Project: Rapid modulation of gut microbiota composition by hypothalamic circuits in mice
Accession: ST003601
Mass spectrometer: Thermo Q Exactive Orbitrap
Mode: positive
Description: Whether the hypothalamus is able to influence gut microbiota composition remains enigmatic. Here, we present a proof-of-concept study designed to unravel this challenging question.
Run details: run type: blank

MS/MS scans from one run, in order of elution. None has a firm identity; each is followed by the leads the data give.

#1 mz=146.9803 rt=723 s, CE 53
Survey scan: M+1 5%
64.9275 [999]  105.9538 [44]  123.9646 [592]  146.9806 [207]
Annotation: Likely inorganic or metal-containing ion.

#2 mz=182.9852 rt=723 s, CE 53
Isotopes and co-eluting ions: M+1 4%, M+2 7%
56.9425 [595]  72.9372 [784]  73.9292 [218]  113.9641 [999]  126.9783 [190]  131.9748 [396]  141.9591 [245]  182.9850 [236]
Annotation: Likely inorganic or metal-containing ion.

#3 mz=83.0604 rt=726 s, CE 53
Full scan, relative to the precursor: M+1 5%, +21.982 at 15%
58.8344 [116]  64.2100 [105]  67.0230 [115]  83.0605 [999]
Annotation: Composition C4H7N2+; not identified further. A better scan would help confirm this.

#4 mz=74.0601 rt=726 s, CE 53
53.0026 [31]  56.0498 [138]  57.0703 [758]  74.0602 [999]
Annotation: Likely formula C3H7NO ([M+H]+, ion C3H8NO+). The spectrum may be mixed.

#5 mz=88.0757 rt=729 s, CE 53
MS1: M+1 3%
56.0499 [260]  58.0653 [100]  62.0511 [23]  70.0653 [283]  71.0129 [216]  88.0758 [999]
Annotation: Likely formula C4H9NO ([M+H]+, ion C4H10NO+). A better scan would help confirm this.
Possible structures for C4H9NO [M+H]+ (probability): 2-(1-Aziridinyl)ethanol, OCCN1CC1, p=27%; Morpholine, C1COCCN1, p=8%; N-butan-2-ylidenehydroxylamine, CCC(C)=NO, p=8%; butanal oxime, CCCC=NO, p=7%; not listed, p=50%
Annotated peaks: 56.0499 = C3H6N+ loss of CH4O; 58.0653 = C3H8N+ loss of CH2O; 70.0653 = C4H8N+ loss of H2O; 88.0758 = C4H10NO+ precursor

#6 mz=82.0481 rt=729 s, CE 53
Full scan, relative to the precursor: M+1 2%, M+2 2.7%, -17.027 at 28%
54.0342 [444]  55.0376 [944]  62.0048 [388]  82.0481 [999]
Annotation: Composition C4H5N2+; not identified further. What was isolated is the M+1 isotope of that ion.

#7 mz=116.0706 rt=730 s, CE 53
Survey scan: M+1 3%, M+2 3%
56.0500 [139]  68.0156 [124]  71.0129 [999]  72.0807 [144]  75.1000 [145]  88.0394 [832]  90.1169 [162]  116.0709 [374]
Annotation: Likely formula C5H9NO2 ([M+H]+, ion C5H10NO2+).
Annotated peaks: 56.0500 = C3H6N+ loss of C2H4O2; 71.0129 = C3H3O2+ loss of C2H7N; 72.0807 = C4H10N+ loss of CO2; 88.0394 = C3H6NO2+ loss of C2H4; 116.0709 = C5H10NO2+ precursor

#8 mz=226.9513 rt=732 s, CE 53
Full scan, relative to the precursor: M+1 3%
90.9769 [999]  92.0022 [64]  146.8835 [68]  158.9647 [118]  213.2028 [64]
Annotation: Likely inorganic or metal-containing ion.

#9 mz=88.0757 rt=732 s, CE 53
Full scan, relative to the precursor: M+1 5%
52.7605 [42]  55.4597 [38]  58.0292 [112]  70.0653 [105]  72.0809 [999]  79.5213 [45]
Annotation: Likely formula C4H9NO ([M+H]+, ion C4H10NO+).

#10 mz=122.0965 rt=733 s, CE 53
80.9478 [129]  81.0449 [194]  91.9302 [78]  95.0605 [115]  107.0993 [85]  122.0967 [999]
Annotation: Composition C8H12N+; not identified further. A better scan would help confirm this. The spectrum may be mixed.

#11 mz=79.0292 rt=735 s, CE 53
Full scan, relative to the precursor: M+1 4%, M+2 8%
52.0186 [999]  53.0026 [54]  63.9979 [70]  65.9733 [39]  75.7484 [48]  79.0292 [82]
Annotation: Likely formula C4H2N2 ([M+H]+, ion C4H3N2+). A better scan would help confirm this.
Annotated peaks: 52.0186 = C3H2N+ loss of HCN; 79.0292 = C4H3N2+ precursor

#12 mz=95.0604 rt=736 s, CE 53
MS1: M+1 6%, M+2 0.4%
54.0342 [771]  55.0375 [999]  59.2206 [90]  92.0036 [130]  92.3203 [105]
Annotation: Composition C5H7N2+; not identified further. Some main peaks are unassigned, so the spectrum may be mixed.

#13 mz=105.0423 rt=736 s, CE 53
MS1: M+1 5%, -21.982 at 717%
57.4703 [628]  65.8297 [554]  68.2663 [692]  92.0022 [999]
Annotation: Composition C4H6N2Na+; not identified further. Another ion of the same compound would help confirm this. Some main peaks are unassigned, so the spectrum may be mixed.

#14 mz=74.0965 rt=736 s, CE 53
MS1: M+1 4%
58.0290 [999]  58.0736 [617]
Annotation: Ion formula probably C4H12N+. Some main peaks are unassigned, so the spectrum may be mixed.

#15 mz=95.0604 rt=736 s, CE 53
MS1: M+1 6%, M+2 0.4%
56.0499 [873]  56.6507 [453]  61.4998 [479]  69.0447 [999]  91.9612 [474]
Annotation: Likely formula C5H6N2 ([M+H]+, ion C5H7N2+).
Possible structures for C5H6N2 [M+H]+ (probability): 2-methylpyrazine, Cc1cnccn1, p=30%; N-[(E)-azirin-2-ylidenemethyl]ethanimine, CC=NC=C1C=N1, p=3%; not listed, p=67%
Annotated peaks: 56.0499 = C3H6N+ loss of C2HN; 69.0447 = C3H5N2+ loss of C2H2

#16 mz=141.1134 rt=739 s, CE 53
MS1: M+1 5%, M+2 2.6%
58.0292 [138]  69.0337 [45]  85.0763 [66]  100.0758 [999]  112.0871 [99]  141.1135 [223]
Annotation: Composition C6H13N4+; not identified further.

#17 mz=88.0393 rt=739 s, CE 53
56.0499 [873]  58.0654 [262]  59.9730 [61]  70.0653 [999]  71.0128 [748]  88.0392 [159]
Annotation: Composition C3H6NO2+; not identified further. The spectrum may be mixed.

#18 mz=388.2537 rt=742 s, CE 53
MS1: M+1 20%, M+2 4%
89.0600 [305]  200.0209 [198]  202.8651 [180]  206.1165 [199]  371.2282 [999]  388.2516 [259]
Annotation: Neutral losses: NH3 to 371.2282.

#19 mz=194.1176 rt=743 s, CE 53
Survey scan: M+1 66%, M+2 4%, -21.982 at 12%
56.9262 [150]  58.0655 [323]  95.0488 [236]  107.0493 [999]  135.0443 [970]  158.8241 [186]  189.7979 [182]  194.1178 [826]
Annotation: Neutral losses: C3H9N to 135.0443.

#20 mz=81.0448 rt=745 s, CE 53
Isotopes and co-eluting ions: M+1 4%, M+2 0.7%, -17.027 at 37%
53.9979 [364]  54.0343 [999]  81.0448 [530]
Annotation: Ion formula probably C4H5N2+.
Possible structures for C4H4N2 [M+H]+ (probability): Pyrimidine, c1cncnc1, p=26%; Pyrazine, c1cnccn1, p=13%; Pyridazine, c1ccnnc1, p=6%; not listed, p=55%
Annotated peaks: 54.0343 = C3H4N+ loss of HCN; 81.0448 = C4H5N2+ precursor

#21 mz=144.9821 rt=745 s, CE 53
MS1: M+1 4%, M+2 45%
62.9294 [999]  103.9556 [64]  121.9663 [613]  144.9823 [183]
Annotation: Likely inorganic or metal-containing ion.

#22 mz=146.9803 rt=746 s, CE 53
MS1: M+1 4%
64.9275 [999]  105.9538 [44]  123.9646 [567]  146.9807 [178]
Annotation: Likely inorganic or metal-containing ion.

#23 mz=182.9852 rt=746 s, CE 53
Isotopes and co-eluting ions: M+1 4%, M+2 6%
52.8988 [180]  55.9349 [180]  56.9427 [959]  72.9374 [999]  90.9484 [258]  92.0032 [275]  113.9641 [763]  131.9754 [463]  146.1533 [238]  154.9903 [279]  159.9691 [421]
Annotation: Likely inorganic or metal-containing ion.

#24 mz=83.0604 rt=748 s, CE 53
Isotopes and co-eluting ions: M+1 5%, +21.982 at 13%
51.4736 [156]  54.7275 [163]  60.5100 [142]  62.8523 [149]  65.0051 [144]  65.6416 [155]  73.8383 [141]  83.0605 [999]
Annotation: Composition C4H7N2+; not identified further. A better scan would help confirm this. Some main peaks are unassigned, so the spectrum may be mixed.

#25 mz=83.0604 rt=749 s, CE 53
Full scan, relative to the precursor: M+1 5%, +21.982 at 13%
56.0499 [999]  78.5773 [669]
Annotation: Composition C4H7N2+; not identified further. A better scan would help confirm this.
Possible structures for C4H6N2 [M+H]+ (probability): Fomepizole, Cc1cn[nH]c1, p=13%; not listed, p=87%
Annotated peaks: 56.0499 = C3H6N+ loss of HCN

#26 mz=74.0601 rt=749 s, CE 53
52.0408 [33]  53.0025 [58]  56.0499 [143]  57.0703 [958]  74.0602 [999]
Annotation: Likely formula C3H7NO ([M+H]+, ion C3H8NO+). The spectrum may be mixed.

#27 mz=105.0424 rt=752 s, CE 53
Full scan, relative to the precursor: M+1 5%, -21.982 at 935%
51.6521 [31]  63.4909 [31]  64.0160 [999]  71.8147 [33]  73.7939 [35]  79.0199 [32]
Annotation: Composition C4H6N2Na+; not identified further. Another ion of the same compound would help confirm this.
Annotated peaks: 64.0160 = C2H3NNa+ loss of C2H3N

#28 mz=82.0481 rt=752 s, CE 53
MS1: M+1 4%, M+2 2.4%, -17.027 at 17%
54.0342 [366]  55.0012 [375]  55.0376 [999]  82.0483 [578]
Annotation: Composition C4H5N2+; not identified further. What was isolated is the M+1 isotope of that ion.

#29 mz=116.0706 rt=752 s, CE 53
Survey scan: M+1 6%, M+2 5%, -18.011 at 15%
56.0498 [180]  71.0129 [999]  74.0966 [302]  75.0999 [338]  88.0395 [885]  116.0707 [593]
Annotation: Composition C5H10NO2+; not identified further.
Possible structures for C5H6O2 [M+NH4]+ (probability): Ethyl propiolate, C#CC(=O)OCC, p=25%; not listed, p=75%
Annotated peaks: 56.0498 = C3H6N+ loss of C2H4O2; 71.0129 = C3H3O2+ loss of C2H7N; 88.0395 = C3H6NO2+ loss of C2H4; 116.0707 = C5H10NO2+ precursor
